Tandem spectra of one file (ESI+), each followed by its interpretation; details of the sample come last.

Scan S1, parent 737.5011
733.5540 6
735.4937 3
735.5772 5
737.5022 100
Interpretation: Best ion formula, uncertain: C36H74NaO13+. This ion alone may not settle the call. Retention time: 4.3 min.

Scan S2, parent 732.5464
115.0800 7
117.0913 18 C6H13O2+
117.1106 7
175.1326 23 C9H19O3+
176.1344 8
233.1708 16
407.3091 8
715.5236 11
716.5140 8 C35H74NO13+ loss of CH4
732.5486 100 C36H78NO13+ (precursor)
Interpretation: Best ion formula, uncertain: C36H78NO13+. Class: Organooxygen compounds. Retention time: 4.3 min.

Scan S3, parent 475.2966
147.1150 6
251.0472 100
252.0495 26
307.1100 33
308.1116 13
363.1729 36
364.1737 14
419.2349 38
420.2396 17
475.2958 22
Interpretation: Likely formula C28H43O4P ([M+H]+, ion C28H44O4P+). Retention time: 7.1 min.

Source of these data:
Mass spectrometer: maXis 4G
Sample metadata: method: maXis 4G, LC-MS/MS; run type: blank
Title: SIO coral
